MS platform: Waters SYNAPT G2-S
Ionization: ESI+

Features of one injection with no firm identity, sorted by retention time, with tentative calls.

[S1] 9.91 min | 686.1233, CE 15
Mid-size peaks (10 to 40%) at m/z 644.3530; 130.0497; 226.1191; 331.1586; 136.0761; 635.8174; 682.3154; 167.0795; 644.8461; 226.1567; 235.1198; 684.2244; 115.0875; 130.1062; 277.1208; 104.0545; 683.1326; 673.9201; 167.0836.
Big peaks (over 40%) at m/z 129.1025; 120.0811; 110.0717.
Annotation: Fragments with one fitting formula: 130.0497 C5H8NO3+, 120.0811 C8H10N+, 115.0875 C5H11N2O+. Commonly read as 120.0811 (phenylalanine immonium), though other structures fit. The spectrum may be mixed.

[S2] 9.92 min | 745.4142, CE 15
Small peaks (up to 10%) at m/z 110.0720 [C5H8N3+]; 129.1030 [C6H13N2O+]; 120.0807 [C8H10N+]; 136.0760 [C8H10NO+].
Big peaks (over 40%) at m/z 745.4155 [precursor].
Annotation: Tentative composition C31H57N10O11+. A better scan would help confirm this. The spectrum may be mixed.

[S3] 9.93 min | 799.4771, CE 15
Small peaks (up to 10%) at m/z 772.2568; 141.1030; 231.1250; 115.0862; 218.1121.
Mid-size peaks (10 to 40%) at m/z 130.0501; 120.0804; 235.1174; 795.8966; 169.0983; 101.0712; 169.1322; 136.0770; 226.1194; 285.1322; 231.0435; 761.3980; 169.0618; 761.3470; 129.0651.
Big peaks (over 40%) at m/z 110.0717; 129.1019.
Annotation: Fragments with one fitting formula: 141.1030 C7H13N2O+, 136.0770 C8H10NO+, 130.0501 C5H8NO3+, 120.0804 C8H10N+, 115.0862 C5H11N2O+, 101.0712 C4H9N2O+. Commonly read as 120.0804 (phenylalanine immonium), though other structures fit. The spectrum may be mixed.
